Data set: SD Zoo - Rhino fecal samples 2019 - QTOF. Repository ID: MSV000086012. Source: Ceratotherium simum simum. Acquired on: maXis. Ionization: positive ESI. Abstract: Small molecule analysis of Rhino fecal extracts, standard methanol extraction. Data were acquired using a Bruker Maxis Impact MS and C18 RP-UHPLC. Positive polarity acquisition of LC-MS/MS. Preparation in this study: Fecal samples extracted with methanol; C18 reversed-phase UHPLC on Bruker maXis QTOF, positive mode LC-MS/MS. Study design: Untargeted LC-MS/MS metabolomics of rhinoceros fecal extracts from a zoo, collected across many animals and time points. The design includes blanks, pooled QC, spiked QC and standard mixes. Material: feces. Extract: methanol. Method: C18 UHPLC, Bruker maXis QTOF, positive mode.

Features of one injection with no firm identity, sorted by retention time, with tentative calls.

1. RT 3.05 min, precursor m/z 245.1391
191.1068 (0.12)[C12H15O2+ loss of 3 H2O] 189.0886 (0.05) 179.1082 (0.13)[C11H15O2+ loss of CH6O3] 173.0963 (0.06)[C12H13O+ loss of H8O4] 167.1067 (0.05)[C10H15O2+ loss of C2H6O3] 165.0927 (0.08)[C10H13O2+ loss of C2H8O3] 164.1141 (0.06) 163.1125 (0.46)[C11H15O+ loss of CH6O4] 162.0976 (0.04) 161.0953 (0.21) 149.0979 (0.14)[C10H13O+ loss of C2H8O4] 147.0785 (0.09) 145.1023 (0.15)[C11H13+] 138.0967 (0.04) 137.0971 (0.22)[C9H13O+] 135.1172 (0.22)[C10H15+] 133.1008 (0.22)[C10H13+] 131.0864 (0.24)[C10H11+] 126.0631 (0.05) 125.0622 (0.12)[C7H9O2+] 122.1048 (0.07) 121.1020 (1.00)[C9H13+] 121.0649 (0.04)[C8H9O+] 120.0872 (0.07) 119.0868 (0.82)[C9H11+] 118.0731 (0.05) 117.0705 (0.19)[C9H9+] 109.0651 (0.08)[C7H9O+] 108.0896 (0.05) 107.0858 (0.15)[C8H11+] 107.0494 (0.05)[C7H7O+] 105.0705 (0.07)[C8H9+] 93.0695 (0.15)[C7H9+] 91.0551 (0.21)[C7H7+] 81.0693 (0.07)[C6H9+] 79.0548 (0.13)[C6H7+]
Assignment: Ion formula probably C12H21O5+. Confidence 0.65.

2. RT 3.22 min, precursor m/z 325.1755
182.0820 (0.11)[C9H12NO3+] 165.0735 (0.09) 164.0709 (1.00)[C9H10NO2+] 138.0892 (0.03) 137.0802 (0.08) 136.0761 (0.57)[C8H10NO+] 126.0917 (0.05)[C7H12NO+] 124.0759 (0.05)[C7H10NO+] 83.0885 (0.04)
Assignment: Ion formula probably C16H25N2O5+. A better scan would help confirm this. Confidence 0.86.

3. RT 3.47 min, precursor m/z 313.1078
311.0918 (0.05) 295.0944 (0.04) 293.0817 (0.03) 277.0861 (0.10)[C18H13O3+ loss of 2 H2O] 275.0706 (0.05) 267.1019 (0.06)[C17H15O3+ loss of CH2O2] 266.0902 (0.03) 265.0862 (0.14)[C17H13O3+ loss of CH4O2] 253.0862 (0.12)[C16H13O3+ loss of C2H4O2] 249.0881 (0.07) 248.0799 (0.25) 247.0761 (1.00)[C17H11O2+ loss of CH6O3] 237.0916 (0.11)[C16H13O2+ loss of C2H4O3] 231.0793 (0.04) 221.0961 (0.05)[C16H13O+ loss of C2H4O4] 219.0808 (0.14)[C16H11O+ loss of C2H6O4] 211.0758 (0.15)[C14H11O2+] 191.0855 (0.05)[C15H11+] 173.0616 (0.03) 147.0443 (0.05)[C9H7O2+] 145.0656 (0.07)[C10H9O+] 121.0289 (0.04) 107.0497 (0.13)[C7H7O+]
Assignment: C18H17O5+; most likely C18H16O5 as [M+H]+. No structure assigned. Confidence 0.78.

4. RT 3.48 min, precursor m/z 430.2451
430.2423 (0.18)[C21H36NO8+ precursor] 397.1602 (0.04) 385.0551 (0.04) 305.1222 (0.04) 289.0941 (0.04)[C12H17O8+] 277.0986 (0.04) 273.1222 (0.05) 242.1445 (0.05) 221.0982 (0.06)[C16H13O+] 217.1282 (0.12) 216.1236 (1.00)[C10H18NO4+] 159.0666 (0.67)[C7H11O4+ (piece *CCOC(=O)CCC(=O)OC)] 145.0629 (0.05) 123.1167 (0.37)[C9H15+] 122.0595 (0.04)[C7H8NO+] 115.0408 (0.16)[C5H7O3+ (piece *C(=O)CCC(=O)OC)] 102.0889 (0.10) 99.0453 (0.09)[C5H7O2+] 81.0699 (0.07)[C6H9+]
Assignment: [M+H]+ of C21H35NO8, probably COC(=O)CCC(=O)OCCN1C(C)(C)CC(OC(=O)CCC(=O)OC)CC1(C)C. Confidence 0.77.
Structure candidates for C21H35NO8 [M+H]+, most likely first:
  COC(=O)CCC(=O)OCCN1C(C)(C)CC(OC(=O)CCC(=O)OC)CC1(C)C (77%)
  something else (23%)

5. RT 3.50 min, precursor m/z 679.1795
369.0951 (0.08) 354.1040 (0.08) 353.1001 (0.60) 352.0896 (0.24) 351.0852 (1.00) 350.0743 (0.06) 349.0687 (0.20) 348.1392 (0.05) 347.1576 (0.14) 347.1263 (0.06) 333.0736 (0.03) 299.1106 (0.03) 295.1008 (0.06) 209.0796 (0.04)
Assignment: Ion formula probably C36H32NaO12+. Confidence 0.58.

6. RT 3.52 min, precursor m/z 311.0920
311.0914 (0.03)[C18H15O5+ precursor] 277.0850 (0.04) 275.0717 (0.06)[C18H11O3+ loss of 2 H2O] 267.1009 (0.04)[C17H15O3+ loss of CO2] 266.0919 (0.03) 265.0866 (0.20)[C17H13O3+ loss of CH2O2] 253.0866 (0.04)[C16H13O3+ loss of C2H2O2] 249.0878 (0.05) 248.0789 (0.20) 247.0762 (1.00)[C17H11O2+ loss of CH2O2 + H2O] 237.0915 (0.16)[C16H13O2+ loss of C2H2O3] 231.0808 (0.04) 221.0935 (0.05) 219.0806 (0.20)[C16H11O+ loss of C2H4O4] 218.0732 (0.03) 211.0767 (0.07)[C14H11O2+] 207.0795 (0.03) 194.0739 (0.03) 191.0857 (0.07)[C15H11+] 147.0438 (0.04)[C9H7O2+] 145.0652 (0.08)[C10H9O+] 121.0285 (0.04) 107.0502 (0.14)[C7H7O+]
Assignment: C18H15O5+; most likely C18H14O5 as [M+H]+. No structure assigned. Confidence 0.88.

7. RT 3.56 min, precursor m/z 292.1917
292.1914 (1.00)[C17H26NO3+ precursor] 275.0692 (0.02) 248.1667 (0.02)[C15H22NO2+ loss of C2H4O] 248.0813 (0.03) 247.0753 (0.09) 237.0894 (0.02) 232.1645 (0.01) 231.1594 (0.05) 230.1545 (0.40)[C15H20NO+ loss of C2H6O2] 229.0734 (0.01) 227.0641 (0.01) 219.0797 (0.03) 202.1594 (0.08)[C14H20N+ loss of C3H6O3] 164.1001 (0.03) 163.0991 (0.12) 162.0921 (0.19)[C10H12NO+] 160.1140 (0.01) 147.0440 (0.01) 138.0941 (0.02) 133.0862 (0.01) 132.0820 (0.02)[C9H10N+] 131.0823 (0.02) 130.0640 (0.01) 119.0711 (0.05) 118.0655 (0.12)[C8H8N+] 117.0584 (0.01) 92.0500 (0.03)[C6H6N+]
Assignment: C17H26NO3+; most likely C17H25NO3 as [M+H]+. No structure assigned. Confidence 0.72.

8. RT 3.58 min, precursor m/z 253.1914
253.1914 (0.22)[C14H25N2O2+ precursor] 236.1835 (0.09) 235.1816 (1.00)[C14H23N2O+ loss of H2O] 208.1924 (0.03) 207.1867 (0.16)[C13H23N2+ loss of CH2O2] 207.0813 (0.04) 159.1180 (0.03) 137.1000 (0.03) 109.0761 (0.11)[C6H9N2+] 96.0686 (0.11) 95.0590 (0.04)
Assignment: [M+H]+ of C14H24N2O2; best candidate, uncertain: 10-(1-methylimidazol-2-yl)decanoic acid, Cn1ccnc1CCCCCCCCCC(=O)O. Confidence 0.50.
Structure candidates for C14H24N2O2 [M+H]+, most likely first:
  10-(1-methylimidazol-2-yl)decanoic acid, Cn1ccnc1CCCCCCCCCC(=O)O (50%)
  something else (50%)

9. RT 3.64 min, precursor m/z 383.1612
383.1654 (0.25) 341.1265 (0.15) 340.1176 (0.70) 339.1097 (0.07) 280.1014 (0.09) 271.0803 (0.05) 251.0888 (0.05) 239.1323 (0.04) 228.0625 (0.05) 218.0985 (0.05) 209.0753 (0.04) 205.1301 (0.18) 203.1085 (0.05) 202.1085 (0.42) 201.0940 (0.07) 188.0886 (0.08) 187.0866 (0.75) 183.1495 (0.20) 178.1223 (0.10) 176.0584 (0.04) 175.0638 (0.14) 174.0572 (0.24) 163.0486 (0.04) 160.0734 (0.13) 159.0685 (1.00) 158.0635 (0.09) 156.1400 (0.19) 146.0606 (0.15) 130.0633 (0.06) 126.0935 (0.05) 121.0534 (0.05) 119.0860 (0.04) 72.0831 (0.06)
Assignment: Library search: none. Ranked ion formulas (unconfirmed): C21H23N2O5+, score 0.57. If right, neutral C21H22N2O5, [M+H]+. Under C21H23N2O5+: peaks explained: 340.1176 C19H18NO5+, 251.0888 C20H11+, 218.0985 C16H12N+, 203.1085 C13H15O2+, 202.1085 C9H16NO4+, 201.0940 C13H13O2+, 187.0866 C11H11N2O+, 178.1223 C11H16NO+, 174.0572 C10H8NO2+, 146.0606 C9H8NO+, 126.0935 C7H12NO+, 119.0860 C9H11+.

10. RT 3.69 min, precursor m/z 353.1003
353.1005 (1.00)[C18H18NaO6+ precursor] 351.1425 (0.05) 347.0804 (0.07) 344.0879 (0.17) 343.0835 (0.29) 326.0817 (0.10) 325.0776 (0.25) 307.0645 (0.09) 296.1013 (0.12) 295.1495 (0.05) 295.0958 (0.09) 293.1294 (0.05) 277.0855 (0.09) 272.1002 (0.06) 271.0989 (0.06) 269.1099 (0.07) 268.1043 (0.16) 267.1039 (0.32) 267.0565 (0.12) 254.0978 (0.06) 253.0874 (0.15) 250.0968 (0.09) 249.0907 (0.13) 249.0462 (0.08) 226.0932 (0.15) 225.0907 (0.27) 223.0855 (0.05) 221.0950 (0.16)[C14H14NaO+] 214.0242 (0.08) 211.0741 (0.08)[C12H12NaO2+] 210.0730 (0.08) 208.0841 (0.10) 207.0804 (0.08) 145.0666 (0.09)[C10H9O+] 107.0502 (0.10)[C7H7O+] 95.0877 (0.05)[C7H11+]
Assignment: C18H18NaO6+; most likely C18H18O6 as [M+Na]+. No structure assigned. A better scan would help confirm this. Confidence 0.72.

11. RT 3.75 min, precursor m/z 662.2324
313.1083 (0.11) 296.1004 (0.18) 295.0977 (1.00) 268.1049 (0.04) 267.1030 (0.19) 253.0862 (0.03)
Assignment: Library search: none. Ranked ion formulas (unconfirmed): C28H40NO17+, score 0.49.

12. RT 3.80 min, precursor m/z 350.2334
350.2329 (0.68)[C20H32NO4+ precursor] 348.2174 (1.00) 295.0959 (0.04) 249.1698 (0.03) 248.1656 (0.27)[C15H22NO2+] 231.1569 (0.29) 230.1543 (0.98)[C15H20NO+] 207.1271 (0.05) 202.1562 (0.05) 196.0981 (0.06)[C10H14NO3+] 179.0880 (0.04)[C14H11+] 178.1226 (0.08)[C11H16NO+] 178.0879 (0.14)[C10H12NO2+] 177.1151 (0.04) 176.1096 (0.07)[C11H14NO+] 150.0928 (0.07)[C9H12NO+] 137.0828 (0.05)[C5H13O4+] 119.0836 (0.03) 118.0671 (0.05)[C8H8N+] 101.0607 (0.12)[C5H9O2+]
Assignment: Ion formula probably C20H32NO4+. Confidence 0.59.

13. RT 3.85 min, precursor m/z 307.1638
289.1560 (0.13)[C16H21N2O3+ loss of H2O] 272.1267 (0.14) 261.1583 (0.06) 245.1334 (0.06) 245.1050 (0.12) 244.1322 (0.07)[C15H18NO2+ loss of CH5NO2] 231.1151 (0.06) 230.1135 (0.15) 216.1379 (0.11)[C14H18NO+ loss of C2H5NO3] 202.1244 (0.19)[C13H16NO+] 202.0877 (0.06)[C12H12NO2+] 176.1440 (0.06)[C12H18N+] 174.0899 (0.10) 173.1337 (0.05)[C13H17+] 173.0829 (0.05)[C8H13O4+] 173.0578 (0.07)[C6H9N2O4+] 166.0857 (0.05)[C9H12NO2+] 164.0689 (0.08) 160.0757 (0.10)[C10H10NO+] 159.0650 (0.06)[C7H11O4+] 156.0770 (1.00) 156.0129 (0.39) 150.0550 (0.32)[C8H8NO2+] 141.0535 (0.08) 140.1080 (0.12)[C8H14NO+] 139.0952 (0.06) 138.0914 (0.34)[C8H12NO+] 136.0770 (0.08)[C8H10NO+] 127.0490 (0.05) 123.0637 (0.07) 122.0602 (0.32)[C7H8NO+] 121.1024 (0.06)[C9H13+] 110.0602 (0.05)[C6H8NO+] 109.1016 (0.08)[C8H13+] 108.0455 (0.39)[C6H6NO+] 92.0512 (0.11)[C6H6N+]
Assignment: Ion formula probably C16H23N2O4+. The call may need more than this one scan. Confidence 0.54.

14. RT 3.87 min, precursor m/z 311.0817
311.0818 (0.14)[C12H15N4O4S+ precursor] 245.1035 (0.10)[C12H13N4O2+ loss of H2O2S] 230.0807 (0.05) 218.0237 (0.08)[C6H8N3O4S+ (piece *S(=O)(=O)Nc1cc(OC)nc(OC)n1)] 173.0592 (0.08) 157.0799 (0.06) 156.0773 (1.00)[C6H10N3O2+ (piece *Nc1cc(OC)nc(OC)n1)] 156.0118 (0.35)[C6H6NO2S+ (piece *S(=O)(=O)c1ccc(N)cc1)] 155.0692 (0.06) 154.0618 (0.11)[C6H8N3O2+ (piece *Nc1cc(OC)nc(OC)n1)] 141.0538 (0.05) 127.0509 (0.04) 108.0450 (0.38)[C6H6NO+] 92.0502 (0.15)[C6H6N+ (piece *c1ccc(N)cc1)]
Assignment: [M+H]+ of C12H14N4O4S, probably Sulfadimethoxine, COc1cc(NS(=O)(=O)c2ccc(N)cc2)nc(OC)n1. Confidence 0.79.
Structure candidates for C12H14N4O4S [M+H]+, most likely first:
  Sulfadimethoxine, COc1cc(NS(=O)(=O)c2ccc(N)cc2)nc(OC)n1 (79%)
  sulphamoprine, COc1cc(OC)nc(NS(=O)(=O)c2ccc(N)cc2)n1 (9%)
  Sulfadoxine, COc1ncnc(NS(=O)(=O)c2ccc(N)cc2)c1OC (5%)
  something else (7%)

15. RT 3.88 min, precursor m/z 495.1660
459.1453 (0.10)[C27H23O7+ loss of 2 H2O] 442.1393 (0.03) 441.1338 (0.09)[C27H21O6+ loss of 3 H2O] 425.1300 (0.05) 424.1267 (0.31) 423.1238 (1.00)[C27H19O5+ loss of H8O4] 414.1422 (0.07) 413.1398 (0.26)[C26H21O5+ loss of CH6O4] 405.1153 (0.04)[C27H17O4+ loss of H10O5] 396.1321 (0.06) 395.1280 (0.19)[C26H19O4+] 387.1041 (0.04) 381.1107 (0.05)[C25H17O4+] 377.1192 (0.03) 371.1279 (0.06)[C24H19O4+] 367.1325 (0.05)[C25H19O3+] 353.1208 (0.04) 251.0704 (0.07)[C16H11O3+]
Assignment: Ion formula probably C27H27O9+. Confidence 0.52.
